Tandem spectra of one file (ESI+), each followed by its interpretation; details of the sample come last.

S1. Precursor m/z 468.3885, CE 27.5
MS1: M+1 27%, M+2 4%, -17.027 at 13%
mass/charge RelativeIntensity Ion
71.0859 21 C5H11+
89.0600 100
91.9505 33
133.0866 64
199.0923 21
428.6553 19
Best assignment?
Tentatively Hexaethylene glycol monododecyl ether, CCCCCCCCCCCCOCCOCCOCCOCCOCCOCCO or a related isomer (C24H50O7, [M+NH4]+). Confidence 0.52. Retention 2.6 min.
Ranked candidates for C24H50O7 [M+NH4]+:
- 45% Hexaethylene glycol monododecyl ether, CCCCCCCCCCCCOCCOCCOCCOCCOCCOCCO
- 55% not listed

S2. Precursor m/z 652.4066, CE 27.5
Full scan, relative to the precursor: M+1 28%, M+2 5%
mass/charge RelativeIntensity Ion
56.0223 3
61.0253 2
87.0444 11 C4H7O2+
89.0600 100 C4H9O2+ (piece *CCOCCO)
91.9486 6
91.9544 7
101.9804 3
133.0863 60 C6H13O3+ (piece *CCOCCOCCO)
139.9442 3
141.0687 3
177.1132 13 C8H17O4+ (piece *CCOCCOCCOCCO)
Which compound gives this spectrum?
Likely HO-PEG14-OH, OCCOCCOCCOCCOCCOCCOCCOCCOCCOCCOCCOCCOCCOCCO (C28H58O15, [M+NH4]+). Likely class: Organooxygen compounds. Confidence 0.85. Retention 1.4 min.
Ranked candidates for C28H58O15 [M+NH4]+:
- 85% HO-PEG14-OH, OCCOCCOCCOCCOCCOCCOCCOCCOCCOCCOCCOCCOCCOCCO
- 15% not listed

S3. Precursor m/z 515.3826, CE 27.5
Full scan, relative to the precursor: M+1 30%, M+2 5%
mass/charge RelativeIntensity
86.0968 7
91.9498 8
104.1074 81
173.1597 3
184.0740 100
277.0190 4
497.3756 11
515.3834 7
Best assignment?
Neutral losses: H2O to 497.3756. Candidate ion formulas, none certain: C31H51N2O4+ (85% of fragment height); C29H52N2NaO4+ (85% of fragment height). If right, neutral C31H50N2O4, [M+H]+. If C31H51N2O4+: peaks explained: 497.3756 C31H49N2O3+, 104.1074 C5H14NO+, 86.0968 C5H12N+. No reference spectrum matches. Retention 2.9 min.

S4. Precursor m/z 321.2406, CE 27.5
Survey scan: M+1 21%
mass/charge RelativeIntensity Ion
91.9503 1
123.0444 2 C7H7O2+ loss of C13H26O
221.1549 4 C14H21O2+ loss of C6H12O
233.1545 4 C15H21O2+ loss of C5H12O
251.1649 52 C15H23O3+ loss of C5H10
280.1001 1
303.2334 2
321.2432 100 C20H33O3+ precursor
What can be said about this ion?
Ion formula probably C20H33O3+. Confidence 0.80. Retention 1.6 min.

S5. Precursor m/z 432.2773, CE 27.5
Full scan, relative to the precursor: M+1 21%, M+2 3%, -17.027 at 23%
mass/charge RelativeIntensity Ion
66.0804 6
89.0600 100 C4H9O2+ (piece *CCOCCO)
91.9517 20
130.0871 8
133.0864 70 C6H13O3+ (piece *CCOCCOCCO)
155.0479 7
168.8474 6
175.9389 8
177.1124 11 C8H17O4+ (piece *CCOCCOCCOCCO)
207.1560 7
What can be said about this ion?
Likely Nonaethylene glycol, OCCOCCOCCOCCOCCOCCOCCOCCOCCO (C18H38O10, [M+NH4]+). Confidence 0.84. Retention 1.2 min.
Ranked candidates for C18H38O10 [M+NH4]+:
- 84% Nonaethylene glycol, OCCOCCOCCOCCOCCOCCOCCOCCOCCO
- 16% not listed

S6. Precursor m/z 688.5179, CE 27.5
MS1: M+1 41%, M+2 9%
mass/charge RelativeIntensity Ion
51.0381 3
57.0704 21 C4H9+
71.0860 20 C5H11+
73.0649 8 C4H9O+
85.1015 15 C6H13+
87.0444 6 C4H7O2+
89.0600 100 C4H9O2+
91.9535 6
97.1014 5 C7H13+
111.1167 4
117.0915 8 C6H13O2+
130.0866 7
133.0864 54 C6H13O3+
161.8020 3
177.1131 14 C8H17O4+
328.8429 4
648.9686 4
659.7349 4
What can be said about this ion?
Tentatively CCCCCCCCCCCCOCCOCCOCCOCCOCCOCCOCCOCCOCCOCCOCCO or a related isomer (C34H70O12, [M+NH4]+). Likely class: Organooxygen compounds. Confidence 0.57. Retention 3.0 min.
Ranked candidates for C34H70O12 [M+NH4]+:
- 57% CCCCCCCCCCCCOCCOCCOCCOCCOCCOCCOCCOCCOCCOCCOCCO
- 43% not listed

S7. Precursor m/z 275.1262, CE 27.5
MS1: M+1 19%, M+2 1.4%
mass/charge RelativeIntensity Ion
91.9496 5
91.9547 5
99.0443 26 C5H7O2+ loss of C11H12O2
109.0652 5 C7H9O+ loss of C9H10O3
113.0603 10 C6H9O2+ loss of C10H10O2
125.0241 8 C6H5O3+ loss of C10H14O
131.0856 9 C10H11+ loss of C6H8O4
159.0810 27 C11H11O+ loss of C5H8O3
173.0961 27 C12H13O+ loss of C4H6O3
175.0747 5 C11H11O2+ loss of C5H8O2
187.0751 10 C12H11O2+ loss of C4H8O2
191.1073 7 C12H15O2+ loss of C4H4O2
201.0915 72 C13H13O2+ loss of C3H6O2
215.1069 15 C14H15O2+ loss of C2H4O2
229.0867 8 C14H13O3+ loss of C2H6O
233.1177 24 C14H17O3+ loss of C2H2O
243.1043 5 C15H15O3+ loss of CH4O
275.1285 100 C16H19O4+ precursor
What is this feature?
Ion formula probably C16H19O4+. Confidence 0.82. Retention 1.5 min.

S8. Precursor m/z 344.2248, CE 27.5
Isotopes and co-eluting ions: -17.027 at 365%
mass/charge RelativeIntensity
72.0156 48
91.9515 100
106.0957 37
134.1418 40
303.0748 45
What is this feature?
Ion formula probably C18H34NO3S+. Another ion of the same compound would help confirm this. Some main peaks are unassigned, so the spectrum may be mixed. Retention 1.3 min.

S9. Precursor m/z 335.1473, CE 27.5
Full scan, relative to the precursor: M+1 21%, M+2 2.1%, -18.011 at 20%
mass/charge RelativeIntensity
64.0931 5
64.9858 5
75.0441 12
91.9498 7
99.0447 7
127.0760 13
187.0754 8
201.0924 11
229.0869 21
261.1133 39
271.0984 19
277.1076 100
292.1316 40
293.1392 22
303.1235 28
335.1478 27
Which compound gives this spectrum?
Neutral losses: CH4O to 303.1235, C2H2O to 293.1392. Candidate ion formulas, none certain: C18H23O6+ (89% of fragment height). If right, neutral C18H22O6, [M+H]+. If C18H23O6+: peaks explained: 303.1235 C17H19O5+, 293.1392 C16H21O5+, 277.1076 C15H17O5+, 271.0984 C16H15O4+, 261.1133 C15H17O4+, 229.0869 C14H13O3+, 201.0924 C13H13O2+, 187.0754 C12H11O2+, 127.0760 C7H11O2+, 99.0447 C5H7O2+, 75.0441 C3H7O2+. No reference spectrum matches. Retention 1.6 min.

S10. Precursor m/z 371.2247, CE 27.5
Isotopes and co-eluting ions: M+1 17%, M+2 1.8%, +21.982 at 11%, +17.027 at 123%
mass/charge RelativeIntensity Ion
60.0401 5
82.9216 7
89.0600 100 C4H9O2+ (piece *CCOCCO)
91.9530 10
115.9376 6
133.0865 53 C6H13O3+ (piece *CCOCCOCCO)
145.9372 6
177.1140 9 C8H17O4+ (piece *CCOCCOCCOCCO)
246.1107 7
Best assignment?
Likely Octaethylene glycol, OCCOCCOCCOCCOCCOCCOCCOCCO (C16H34O9, [M+H]+). Likely class: Organooxygen compounds. Confidence 0.89. Retention 1.2 min.
Ranked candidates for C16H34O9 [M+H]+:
- 89% Octaethylene glycol, OCCOCCOCCOCCOCCOCCOCCOCCO
- 11% not listed

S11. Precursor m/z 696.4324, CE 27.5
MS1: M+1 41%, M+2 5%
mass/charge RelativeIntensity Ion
53.0376 6 C4H5+
87.0442 17 C4H7O2+
89.0600 100 C4H9O2+ (piece *CCOCCO)
91.9523 21
109.0730 9
133.0864 64 C6H13O3+ (piece *CCOCCOCCO)
147.8763 9
247.1810 8
306.1631 9
362.1937 9
506.1076 9
Annotation?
Likely HO-PEG15-OH, OCCOCCOCCOCCOCCOCCOCCOCCOCCOCCOCCOCCOCCOCCOCCO (C30H62O16, [M+NH4]+). Confidence 0.85. Retention 1.4 min.
Ranked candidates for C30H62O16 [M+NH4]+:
- 85% HO-PEG15-OH, OCCOCCOCCOCCOCCOCCOCCOCCOCCOCCOCCOCCOCCOCCOCCO
- 15% not listed

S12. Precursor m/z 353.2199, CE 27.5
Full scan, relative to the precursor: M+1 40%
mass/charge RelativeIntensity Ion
91.9526 16
133.9299 8
162.1282 100 C11H16N+ loss of C11H13NO2
168.8698 9
190.0872 11 C11H12NO2+ loss of C11H17N
244.1573 53
244.7665 10
Identity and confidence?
The ion is C22H29N2O2+. A better scan would help confirm this. Confidence 0.92. Retention 1.4 min.

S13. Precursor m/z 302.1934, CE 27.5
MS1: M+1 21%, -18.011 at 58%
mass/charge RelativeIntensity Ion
62.0606 8 C2H8NO+
91.9515 15
102.0917 100 C5H12NO+
123.1174 30 C9H15+ loss of C6H13NO5
135.9159 12
182.8485 9
302.1971 76 C15H28NO5+ precursor
Identity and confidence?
[M+H]+ of C15H27NO5; best candidate, uncertain: CC1(C)CC(OC(=O)CCC(=O)O)CC(C)(C)N1CCO. Confidence 0.70. Retention 1.3 min.
Ranked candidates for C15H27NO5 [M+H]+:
- 70% CC1(C)CC(OC(=O)CCC(=O)O)CC(C)(C)N1CCO
- 30% not listed

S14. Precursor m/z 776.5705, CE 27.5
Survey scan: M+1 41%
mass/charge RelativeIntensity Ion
57.0703 19 C4H9+
71.0858 36 C5H11+
73.0651 15 C4H9O+
85.1015 18 C6H13+
87.0445 12 C4H7O2+
89.0601 100 C4H9O2+
91.9485 18
91.9545 15
110.8414 7
133.0862 51 C6H13O3+
146.1824 8
234.8310 9
Which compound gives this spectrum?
C38H82NO14+; most likely C38H78O14 as [M+NH4]+. No structure assigned. Confidence 0.89. Retention 3.0 min.
Ranked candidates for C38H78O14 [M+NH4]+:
- 47% CCCCCCCCCCCCOCCOCCOCCOCCOCCOCCOCCOCCOCCOCCOCCOCCOCCO
- 53% not listed

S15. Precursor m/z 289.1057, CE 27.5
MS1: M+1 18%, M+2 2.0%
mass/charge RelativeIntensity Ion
99.0446 9 C5H7O2+ loss of C11H10O3
145.0654 19 C10H9O+ loss of C6H8O4
159.0809 24 C11H11O+ loss of C5H6O4
169.0653 12 C12H9O+ loss of C4H8O4
173.0605 22 C11H9O2+ loss of C5H8O3
173.0971 14 C12H13O+ loss of C4H4O4
177.0923 8 C11H13O2+ loss of C5H4O3
187.0760 93 C12H11O2+ loss of C4H6O3
197.0605 7 C13H9O2+ loss of C3H8O3
201.0916 23 C13H13O2+ loss of C3H4O3
205.0874 9 C12H13O3+ loss of C4H4O2
211.0761 12 C14H11O2+ loss of C2H6O3
215.0710 100 C13H11O3+ loss of C3H6O2
219.1021 53 C13H15O3+ loss of C3H2O2
229.0864 30 C14H13O3+ loss of C2H4O2
247.0973 68 C14H15O4+ loss of C2H2O
261.1129 54 C15H17O4+ loss of CO
289.1075 80 C16H17O5+ precursor
Which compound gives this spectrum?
Ion formula probably C16H17O5+. Confidence 0.78. Retention 1.6 min.

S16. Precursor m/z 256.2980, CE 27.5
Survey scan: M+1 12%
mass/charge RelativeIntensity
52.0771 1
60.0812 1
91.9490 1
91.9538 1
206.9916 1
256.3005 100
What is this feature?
The ion is C17H38N+. A better scan would help confirm this. Retention 1.3 min.

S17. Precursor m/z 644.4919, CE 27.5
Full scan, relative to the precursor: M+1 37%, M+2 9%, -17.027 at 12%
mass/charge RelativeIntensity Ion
57.0703 20 C4H9+
62.9767 6
71.0859 25 C5H11+
73.0652 11 C4H9O+
85.1015 22 C6H13+
89.0600 100 C4H9O2+
91.9506 9
97.1016 6 C7H13+
133.0863 47 C6H13O3+
177.1134 9 C8H17O4+
299.0282 7
Identity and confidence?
Tentatively CCCCCCCCCCCCOCCOCCOCCOCCOCCOCCOCCOCCOCCOCCO or a related isomer (C32H66O11, [M+NH4]+). Confidence 0.52. Retention 3.0 min.
Ranked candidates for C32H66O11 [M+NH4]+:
- 52% CCCCCCCCCCCCOCCOCCOCCOCCOCCOCCOCCOCCOCCOCCO
- 48% not listed

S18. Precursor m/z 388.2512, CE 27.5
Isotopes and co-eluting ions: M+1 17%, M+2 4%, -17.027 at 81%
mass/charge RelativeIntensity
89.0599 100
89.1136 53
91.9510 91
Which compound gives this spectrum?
Ion formula probably C16H38NO9+. Another ion of the same compound would help confirm this. Retention 1.2 min.

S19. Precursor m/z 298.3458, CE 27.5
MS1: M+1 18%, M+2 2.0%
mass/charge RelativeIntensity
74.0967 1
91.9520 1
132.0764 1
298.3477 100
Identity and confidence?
The ion is C20H44N+. Retention 2.7 min.

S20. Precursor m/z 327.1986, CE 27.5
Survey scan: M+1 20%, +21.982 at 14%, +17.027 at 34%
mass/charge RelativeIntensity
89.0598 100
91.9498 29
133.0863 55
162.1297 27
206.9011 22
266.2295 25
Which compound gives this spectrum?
Tentatively Dodecylbenzenesulfonic acid, CCCCCCCCCCCCc1ccc(S(=O)(=O)O)cc1 or a related isomer (C18H30O3S, [M+H]+). Confidence 0.61. Retention 1.3 min.
Ranked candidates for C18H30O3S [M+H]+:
- 61% Dodecylbenzenesulfonic acid, CCCCCCCCCCCCc1ccc(S(=O)(=O)O)cc1
- 39% not listed

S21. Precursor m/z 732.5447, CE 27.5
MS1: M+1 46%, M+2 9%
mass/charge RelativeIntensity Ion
57.0704 22 C4H9+
59.9965 5
71.0858 22 C5H11+
73.0653 7 C4H9O+
85.1015 19 C6H13+
89.0600 100 C4H9O2+
91.9502 28
130.0868 7
133.0866 39 C6H13O3+
177.1127 15 C8H17O4+
447.7025 6
What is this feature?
Tentatively CCCCCCCCCCCCOCCOCCOCCOCCOCCOCCOCCOCCOCCOCCOCCOCCO or a related isomer (C36H74O13, [M+NH4]+). Likely class: Organooxygen compounds. Confidence 0.54. Retention 3.0 min.
Ranked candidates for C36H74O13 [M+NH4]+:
- 54% CCCCCCCCCCCCOCCOCCOCCOCCOCCOCCOCCOCCOCCOCCOCCOCCO
- 46% not listed

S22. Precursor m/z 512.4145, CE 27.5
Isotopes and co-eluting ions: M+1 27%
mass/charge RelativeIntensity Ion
57.0703 19 C4H9+
71.0859 21 C5H11+
73.0648 7 C4H9O+
73.8769 6
85.1014 22 C6H13+
89.0600 100 C4H9O2+
91.9504 19
133.0864 49 C6H13O3+
145.1185 7
177.1131 12 C8H17O4+
292.1009 8
Identity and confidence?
Tentatively Dodecylheptaglycol, CCCCCCCCCCCCOCCOCCOCCOCCOCCOCCOCCO or a related isomer (C26H54O8, [M+NH4]+). Likely class: Organooxygen compounds. Confidence 0.52. Retention 2.6 min.
Ranked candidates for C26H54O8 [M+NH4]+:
- 32% Dodecylheptaglycol, CCCCCCCCCCCCOCCOCCOCCOCCOCCOCCOCCO
- 68% not listed

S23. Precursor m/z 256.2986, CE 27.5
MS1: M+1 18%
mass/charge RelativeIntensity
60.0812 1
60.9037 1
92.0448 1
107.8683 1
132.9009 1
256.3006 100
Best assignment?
Ion formula probably C17H38N+. Retention 3.0 min.

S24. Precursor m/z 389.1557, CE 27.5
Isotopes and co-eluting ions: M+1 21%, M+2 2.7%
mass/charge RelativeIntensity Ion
91.9529 9
230.9973 5
329.1339 9
357.1297 9 C18H22NaO6+ loss of CH4O
359.1484 24 C18H24NaO6+ loss of CH2O
389.1581 100 C19H26NaO7+ precursor
Annotation?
Ion formula probably C19H26NaO7+. A better scan would help confirm this. Confidence 0.76. Retention 1.7 min.

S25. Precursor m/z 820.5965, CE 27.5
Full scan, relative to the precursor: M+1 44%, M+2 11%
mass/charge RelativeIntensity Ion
57.0703 19 C4H9+
71.0859 22 C5H11+
73.0649 17 C4H9O+
83.0476 10
85.1013 19 C6H13+
89.0599 100 C4H9O2+
91.9495 42
117.0907 11 C6H13O2+
133.0867 41 C6H13O3+
177.1128 15 C8H17O4+
289.7918 12
301.9424 12
304.3051 10
604.3710 12
745.5180 12
Which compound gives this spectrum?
C40H86NO15+; most likely C40H82O15 as [M+NH4]+. No structure assigned. Confidence 0.83. Retention 3.0 min.
Ranked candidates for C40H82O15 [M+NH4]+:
- 30% CCCCCCCCCCCCOCCOCCOCCOCCOCCOCCOCCOCCOCCOCCOCCOCCOCCOCCO
- 70% not listed

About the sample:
Acquired on: Thermo Q Exactive Orbitrap
Study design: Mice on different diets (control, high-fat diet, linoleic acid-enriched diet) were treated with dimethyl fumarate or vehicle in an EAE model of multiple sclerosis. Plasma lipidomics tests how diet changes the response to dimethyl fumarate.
This injection: run type: blank
Dataset: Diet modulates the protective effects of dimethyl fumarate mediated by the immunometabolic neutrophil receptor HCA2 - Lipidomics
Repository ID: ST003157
